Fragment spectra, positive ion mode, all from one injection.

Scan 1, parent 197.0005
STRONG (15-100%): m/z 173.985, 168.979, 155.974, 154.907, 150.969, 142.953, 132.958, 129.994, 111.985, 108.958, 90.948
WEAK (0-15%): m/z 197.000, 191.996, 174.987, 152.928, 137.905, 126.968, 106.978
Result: Likely inorganic or metal-containing ion. RT 2.3 min.

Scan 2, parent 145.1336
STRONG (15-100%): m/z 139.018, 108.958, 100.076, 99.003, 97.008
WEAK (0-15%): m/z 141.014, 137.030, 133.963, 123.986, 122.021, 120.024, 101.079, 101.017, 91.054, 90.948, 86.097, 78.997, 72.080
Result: Neutral losses: C2H7N to 100.076. Fragments with one fitting formula: 100.076 C5H10NO+, 72.080 C4H10N+. No formula scored well. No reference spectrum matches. RT 2.3 min.

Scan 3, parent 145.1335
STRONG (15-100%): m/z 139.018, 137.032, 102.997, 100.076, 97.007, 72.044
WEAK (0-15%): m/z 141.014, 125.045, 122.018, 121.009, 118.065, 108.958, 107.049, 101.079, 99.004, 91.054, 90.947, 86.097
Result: Neutral losses: C2H7N to 100.076. Fragments with one fitting formula: 100.076 C5H10NO+, 86.097 C5H12N+, 72.044 C3H6NO+. No formula scored well. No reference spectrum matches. RT 2.3 min.

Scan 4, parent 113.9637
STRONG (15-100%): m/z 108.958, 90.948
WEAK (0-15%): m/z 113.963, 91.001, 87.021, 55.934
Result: Likely inorganic or metal-containing ion. RT 2.2 min.

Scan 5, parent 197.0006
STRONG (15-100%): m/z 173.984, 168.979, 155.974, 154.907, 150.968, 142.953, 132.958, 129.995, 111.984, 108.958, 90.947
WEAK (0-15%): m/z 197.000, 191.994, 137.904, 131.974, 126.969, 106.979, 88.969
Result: Likely inorganic or metal-containing ion. RT 2.3 min.

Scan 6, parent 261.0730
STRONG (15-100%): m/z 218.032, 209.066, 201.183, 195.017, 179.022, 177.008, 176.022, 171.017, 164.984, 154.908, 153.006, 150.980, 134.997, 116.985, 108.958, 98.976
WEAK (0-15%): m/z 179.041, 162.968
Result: No formula scored well. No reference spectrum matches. RT 2.2 min.

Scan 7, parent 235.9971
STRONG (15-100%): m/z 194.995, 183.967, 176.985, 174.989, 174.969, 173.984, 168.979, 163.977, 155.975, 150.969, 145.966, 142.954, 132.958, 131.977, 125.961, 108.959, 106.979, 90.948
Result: Likely inorganic or metal-containing ion. RT 2.3 min.

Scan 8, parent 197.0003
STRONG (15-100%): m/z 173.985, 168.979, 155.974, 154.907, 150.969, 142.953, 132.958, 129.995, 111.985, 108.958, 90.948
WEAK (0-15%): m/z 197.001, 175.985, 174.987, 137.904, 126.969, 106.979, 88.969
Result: Likely inorganic or metal-containing ion. RT 2.3 min.

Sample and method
Sample origin: Stereospermum acuminatissimum
Study design: Dereplication of iridoid-type compounds in an extract of Stereospermum acuminatissimum using GNPS molecular networking.
Dataset: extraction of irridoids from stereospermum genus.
